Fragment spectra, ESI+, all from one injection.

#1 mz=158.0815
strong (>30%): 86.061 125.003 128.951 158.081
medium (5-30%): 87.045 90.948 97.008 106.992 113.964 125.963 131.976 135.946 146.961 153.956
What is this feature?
Composition C7H12NO3+; not identified further. This ion alone may not settle the call. Some main peaks are unassigned, so the spectrum may be mixed. tR 214 s.

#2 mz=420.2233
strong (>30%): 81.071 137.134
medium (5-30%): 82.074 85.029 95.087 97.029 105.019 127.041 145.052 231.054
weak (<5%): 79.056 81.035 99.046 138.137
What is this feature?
Ion C19H34NO9+, likely [M+NH4]+ of C19H30O9; structure open. This ion alone may not settle the call. tR 223 s.
Fragment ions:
81.071 C6H9+
85.029 C4H5O2+
97.029 C5H5O2+
105.019 C3H5O4+

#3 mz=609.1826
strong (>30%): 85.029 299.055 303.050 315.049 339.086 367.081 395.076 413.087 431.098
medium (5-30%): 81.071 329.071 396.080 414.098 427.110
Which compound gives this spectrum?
Composition C28H33O15+; not identified further. Class: Flavonoids. tR 219 s.
Fragment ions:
85.029 C4H5O2+
299.055 C16H11O6+
303.050 C15H11O7+
315.049 C16H11O7+
329.071 C10H17O12+
339.086 C19H15O6+
367.081 C20H15O7+
413.087 C21H17O9+
414.098 C21H18O9+•
427.110 C15H23O14+
431.098 C21H19O10+

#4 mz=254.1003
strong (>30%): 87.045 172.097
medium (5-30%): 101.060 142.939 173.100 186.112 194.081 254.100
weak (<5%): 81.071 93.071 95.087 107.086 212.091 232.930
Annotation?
Tentatively 2-[acetyl(2-acetyloxyethyl)amino]ethyl acetate, CC(=O)OCCN(CCOC(C)=O)C(C)=O (C10H17NO5, [M+Na]+). tR 206 s.
Fragment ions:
87.045 C4H7O2+
93.071 C7H9+
101.060 C5H9O2+
172.097 C8H14NO3+ (loss of C2H3NaO2)
186.112 C9H16NO3+ (loss of CHNaO2)
194.081 C10H12NO3+ (loss of H5NaO2)
254.100 C10H17NNaO5+ (precursor)
Candidates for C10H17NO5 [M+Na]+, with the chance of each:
2-[acetyl(2-acetyloxyethyl)amino]ethyl acetate, CC(=O)OCCN(CCOC(C)=O)C(C)=O (0.62)
not listed (0.38)

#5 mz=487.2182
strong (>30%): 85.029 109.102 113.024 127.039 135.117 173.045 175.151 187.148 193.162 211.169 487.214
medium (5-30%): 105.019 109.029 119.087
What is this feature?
By mass alone: 135.117 C10H15+, 113.024 C5H5O3+, 109.102 C8H13+, 109.029 C6H5O2+, 105.019 C3H5O4+, 85.029 C4H5O2+. Formula: undetermined. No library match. tR 208 s.

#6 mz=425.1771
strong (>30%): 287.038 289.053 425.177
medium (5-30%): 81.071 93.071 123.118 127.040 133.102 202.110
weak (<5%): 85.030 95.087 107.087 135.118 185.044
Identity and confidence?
Ion C19H30NaO9+, likely [M+Na]+ of C19H30O9; structure open. tR 223 s.
Fragment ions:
85.030 C4H5O2+
93.071 C7H9+
95.087 C7H11+
123.118 C9H15+
127.040 C6H7O3+
133.102 C10H13+
135.118 C10H15+
185.044 C8H9O5+
287.038 C9H12NaO9+
289.053 C9H14NaO9+
425.177 C19H30NaO9+ (precursor)
Candidates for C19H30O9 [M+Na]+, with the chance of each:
C=CC(C)(CCC=C(C)C)OC1OC(COC(=O)CC(=O)O)C(O)C(O)C1O (0.41)
CC(C)=CCCC(C)=CCOC1OC(COC(=O)CC(=O)O)C(O)C(O)C1O (0.15)
not listed (0.44)

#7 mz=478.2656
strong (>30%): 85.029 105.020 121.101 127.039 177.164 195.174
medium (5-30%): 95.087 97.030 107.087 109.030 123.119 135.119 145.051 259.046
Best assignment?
Ion formula probably C22H40NO10+. A better scan would help confirm this. tR 199 s.
Fragment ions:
85.029 C4H5O2+
121.101 C9H13+
127.039 C6H7O3+
177.164 C13H21+
195.174 C13H23O+
259.046 C10H11O8+

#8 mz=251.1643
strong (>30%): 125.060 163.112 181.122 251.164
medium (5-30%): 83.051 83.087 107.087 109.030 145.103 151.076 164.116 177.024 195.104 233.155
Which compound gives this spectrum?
Ion C15H23O3+, likely [M+H]+ of C15H22O3; structure open. tR 211 s.
Fragment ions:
125.060 C7H9O2+
151.076 C9H11O2+
163.112 C11H15O+ (loss of C4H8O2)
181.122 C11H17O2+ (loss of C4H6O)
233.155 C15H21O2+ (loss of H2O)
251.164 C15H23O3+ (precursor)

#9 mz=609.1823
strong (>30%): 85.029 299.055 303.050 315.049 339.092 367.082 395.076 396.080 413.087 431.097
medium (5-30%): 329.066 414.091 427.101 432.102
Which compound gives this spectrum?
Composition C28H33O15+; not identified further. Class: Flavonoids. tR 205 s.
Fragment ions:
85.029 C4H5O2+
299.055 C16H11O6+
303.050 C15H11O7+
315.049 C16H11O7+
329.066 C17H13O7+
339.092 C12H19O11+
367.082 C20H15O7+
413.087 C21H17O9+
427.101 C22H19O9+
431.097 C21H19O10+

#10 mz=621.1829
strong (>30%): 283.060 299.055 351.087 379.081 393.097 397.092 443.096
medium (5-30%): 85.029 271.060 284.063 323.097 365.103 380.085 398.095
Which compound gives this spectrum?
Ion C29H33O15+, likely [M+H]+ of C29H32O15; structure open. A better scan would help confirm this. tR 214 s.
Fragment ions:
85.029 C4H5O2+
271.060 C15H11O5+
283.060 C16H11O5+
299.055 C16H11O6+
323.097 C12H19O10+
351.087 C20H15O6+
365.103 C21H17O6+
379.081 C21H15O7+
393.097 C22H17O7+
397.092 C21H17O8+
443.096 C22H19O10+

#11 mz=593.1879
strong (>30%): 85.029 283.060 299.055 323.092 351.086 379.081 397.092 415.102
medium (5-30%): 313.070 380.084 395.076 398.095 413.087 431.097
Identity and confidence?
Ion C28H33O14+, likely [M+H]+ of C28H32O14; structure open. tR 206 s.
Fragment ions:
85.029 C4H5O2+
283.060 C16H11O5+
299.055 C16H11O6+
313.070 C17H13O6+
323.092 C19H15O5+
351.086 C20H15O6+
397.092 C21H17O8+
413.087 C21H17O9+
415.102 C21H19O9+
431.097 C21H19O10+

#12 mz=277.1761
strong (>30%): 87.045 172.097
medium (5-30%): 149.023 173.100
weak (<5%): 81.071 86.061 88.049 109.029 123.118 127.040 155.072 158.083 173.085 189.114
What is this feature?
Ion formula probably C12H25N2O5+. tR 203 s.
Fragment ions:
87.045 C4H7O2+
149.023 C8H5O3+
172.097 C8H14NO3+

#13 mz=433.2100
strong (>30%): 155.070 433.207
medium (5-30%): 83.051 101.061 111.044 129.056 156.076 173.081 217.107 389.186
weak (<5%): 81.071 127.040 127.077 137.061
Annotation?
Tentatively 1,4,7,14,17,20-hexaoxacyclohexacosane-8,13,21,26-tetrone, O=C1CCCCC(=O)OCCOCCOC(=O)CCCCC(=O)OCCOCCO1 (C20H32O10, [M+H]+). Class: Carboxylic acids and derivatives. tR 219 s.
Fragment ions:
111.044 C6H7O2+
155.070 C8H11O3+
173.081 C8H13O4+
217.107 C10H17O5+
433.207 C20H33O10+ (precursor)
Candidates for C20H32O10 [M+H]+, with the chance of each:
1,4,7,14,17,20-hexaoxacyclohexacosane-8,13,21,26-tetrone, O=C1CCCCC(=O)OCCOCCOC(=O)CCCCC(=O)OCCOCCO1 (0.65)
not listed (0.35)

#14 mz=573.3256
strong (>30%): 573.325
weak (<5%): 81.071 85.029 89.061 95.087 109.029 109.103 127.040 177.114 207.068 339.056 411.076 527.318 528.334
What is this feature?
By mass alone: 109.029 C6H5O2+, 95.087 C7H11+, 85.029 C4H5O2+. Formula: undetermined. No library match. tR 210 s.

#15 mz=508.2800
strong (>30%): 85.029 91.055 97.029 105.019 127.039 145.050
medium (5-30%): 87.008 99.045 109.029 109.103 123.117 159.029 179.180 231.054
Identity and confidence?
By mass alone: 123.117 C9H15+, 109.029 C6H5O2+, 105.019 C3H5O4+, 99.045 C5H7O2+, 97.029 C5H5O2+, 91.055 C7H7+, 87.008 C3H3O3+, 85.029 C4H5O2+. Possible markers: 91.055 (benzyl or tropylium). Candidate ion formulas, none certain: C29H38N3O5+, score 0.15. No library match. tR 228 s.

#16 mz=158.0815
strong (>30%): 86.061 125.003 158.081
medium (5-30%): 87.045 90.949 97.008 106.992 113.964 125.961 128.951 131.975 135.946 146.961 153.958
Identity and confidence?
Composition C7H12NO3+; not identified further. This ion alone may not settle the call. Some main peaks are unassigned, so the spectrum may be mixed. tR 226 s.

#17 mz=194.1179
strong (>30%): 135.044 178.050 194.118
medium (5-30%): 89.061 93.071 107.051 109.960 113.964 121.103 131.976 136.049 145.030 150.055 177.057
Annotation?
Ion C11H16NO2+, likely [M+H]+ of C11H15NO2; structure open. A better scan would help confirm this. tR 227 s.
Fragment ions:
135.044 C8H7O2+ (loss of C3H9N)
150.055 C8H8NO2+ (loss of C3H8)
194.118 C11H16NO2+ (precursor)

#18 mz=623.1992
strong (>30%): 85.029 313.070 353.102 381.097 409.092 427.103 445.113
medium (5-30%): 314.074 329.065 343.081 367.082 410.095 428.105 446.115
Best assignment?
Ion C29H35O15+, likely [M+H]+ of C29H34O15; structure open. tR 209 s.
Fragment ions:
85.029 C4H5O2+
313.070 C17H13O6+
329.065 C17H13O7+
343.081 C18H15O7+
353.102 C20H17O6+
367.082 C20H15O7+
381.097 C21H17O7+
427.103 C22H19O9+
445.113 C22H21O10+

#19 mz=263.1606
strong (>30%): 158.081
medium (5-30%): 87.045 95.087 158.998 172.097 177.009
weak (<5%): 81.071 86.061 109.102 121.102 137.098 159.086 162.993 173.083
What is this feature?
Ion formula probably C11H23N2O5+. tR 207 s.
Fragment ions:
87.045 C4H7O2+
158.081 C7H12NO3+
172.097 C8H14NO3+ (loss of C3H9NO2)
Candidates, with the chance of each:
NCCOCCOCCNC(=O)CCCC(=O)O as [M+H]+ (0.06)
2-(butanoylamino)-5-ethoxy-5-oxopentanoic acid, CCCC(=O)NC(CCC(=O)OCC)C(=O)O as [M+NH4]+ (0.06)
not listed (0.88)

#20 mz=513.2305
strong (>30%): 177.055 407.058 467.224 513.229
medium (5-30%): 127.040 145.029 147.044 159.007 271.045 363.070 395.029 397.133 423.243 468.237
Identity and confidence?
Ion C23H38NaO11+, likely [M+Na]+ of C23H38O11; structure open. This ion alone may not settle the call. tR 228 s.
Fragment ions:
127.040 C6H7O3+
145.029 C9H5O2+
147.044 C9H7O2+
177.055 C10H9O3+
271.045 C11H11O8+
467.224 C22H36NaO9+ (loss of CH2O2)
513.229 C23H38NaO11+ (precursor)

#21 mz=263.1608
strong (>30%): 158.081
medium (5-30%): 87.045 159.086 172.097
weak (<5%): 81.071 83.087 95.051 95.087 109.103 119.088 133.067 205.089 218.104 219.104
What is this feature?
Ion formula probably C11H23N2O5+. A better scan would help confirm this. tR 213 s.
Fragment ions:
87.045 C4H7O2+
158.081 C7H12NO3+
172.097 C8H14NO3+ (loss of C3H9NO2)

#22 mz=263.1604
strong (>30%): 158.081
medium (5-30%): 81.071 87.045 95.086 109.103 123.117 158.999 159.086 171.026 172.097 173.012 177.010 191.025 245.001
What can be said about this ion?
Ion formula probably C11H23N2O5+. A better scan would help confirm this. tR 221 s.
Fragment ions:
81.071 C6H9+
87.045 C4H7O2+
95.086 C7H11+
123.117 C9H15+
158.081 C7H12NO3+
172.097 C8H14NO3+ (loss of C3H9NO2)

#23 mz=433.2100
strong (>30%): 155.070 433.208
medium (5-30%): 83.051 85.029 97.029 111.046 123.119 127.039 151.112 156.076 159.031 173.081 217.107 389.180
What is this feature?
By mass alone: 151.112 C10H15O+, 97.029 C5H5O2+, 85.029 C4H5O2+. Formula: undetermined. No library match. tR 226 s.

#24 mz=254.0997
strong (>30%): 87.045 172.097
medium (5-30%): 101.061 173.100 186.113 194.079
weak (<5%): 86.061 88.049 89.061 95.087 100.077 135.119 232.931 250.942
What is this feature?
Tentatively 2-[acetyl(2-acetyloxyethyl)amino]ethyl acetate, CC(=O)OCCN(CCOC(C)=O)C(C)=O (C10H17NO5, [M+Na]+). Class: Carboxylic acids and derivatives. tR 220 s.
Fragment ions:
87.045 C4H7O2+
172.097 C8H14NO3+ (loss of C2H3NaO2)
186.113 C9H16NO3+ (loss of CHNaO2)
194.079 C8H13NNaO3+ (loss of C2H4O2)
Candidates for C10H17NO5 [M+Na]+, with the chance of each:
2-[acetyl(2-acetyloxyethyl)amino]ethyl acetate, CC(=O)OCCN(CCOC(C)=O)C(C)=O (0.64)
not listed (0.36)

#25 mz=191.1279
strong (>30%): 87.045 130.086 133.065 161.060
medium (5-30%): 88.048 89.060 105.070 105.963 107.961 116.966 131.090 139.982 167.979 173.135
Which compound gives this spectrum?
Ion C9H19O4+, likely [M+H]+ of C9H18O4; structure open. Some main peaks are unassigned, so the spectrum may be mixed. tR 207 s.

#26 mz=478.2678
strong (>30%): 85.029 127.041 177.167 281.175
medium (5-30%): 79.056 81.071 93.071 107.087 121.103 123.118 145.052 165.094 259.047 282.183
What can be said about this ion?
By mass alone: 85.029 C4H5O2+. Formula: undetermined. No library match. tR 205 s.

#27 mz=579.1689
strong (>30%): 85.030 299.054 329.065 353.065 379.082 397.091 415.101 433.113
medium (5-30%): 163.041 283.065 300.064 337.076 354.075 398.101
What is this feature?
Tentatively CC1OC(OC2C(c3c(O)cc4oc(-c5ccc(O)c(O)c5)cc(=O)c4c3O)OC(C)C(O)C2O)C(O)C(O)C1O or a related isomer (C27H30O14, [M+H]+). Class: Flavonoids. tR 206 s.
Fragment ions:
299.054 C16H11O6+
300.064 C16H12O6+•
329.065 C17H13O7+
337.076 C12H17O11+
353.065 C19H13O7+
354.075 C19H14O7+•
397.091 C21H17O8+
398.101 C21H18O8+•
415.101 C21H19O9+
433.113 C21H21O10+

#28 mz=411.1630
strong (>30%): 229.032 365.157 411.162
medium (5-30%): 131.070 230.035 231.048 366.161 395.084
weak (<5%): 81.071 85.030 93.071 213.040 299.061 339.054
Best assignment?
Ion C18H28NaO9+, likely [M+Na]+ of C18H28O9; structure open. This ion alone may not settle the call. tR 201 s.
Fragment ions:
93.071 C7H9+
131.070 C6H11O3+
213.040 C9H9O6+
229.032 C7H10NaO7+
231.048 C7H12NaO7+
365.157 C17H26NaO7+ (loss of CH2O2)
411.162 C18H28NaO9+ (precursor)

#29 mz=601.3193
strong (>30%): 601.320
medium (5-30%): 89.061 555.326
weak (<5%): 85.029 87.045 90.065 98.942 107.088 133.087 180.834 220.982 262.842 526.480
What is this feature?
By mass alone: 133.087 C6H13O3+, 85.029 C4H5O2+. Possible markers: 133.087 (polyethylene glycol unit). Formula: undetermined. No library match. tR 230 s.

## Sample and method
Species: Zea mays
Acquired on: Q-Exactive
This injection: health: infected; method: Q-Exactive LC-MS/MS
Data set: 3D-Maize I
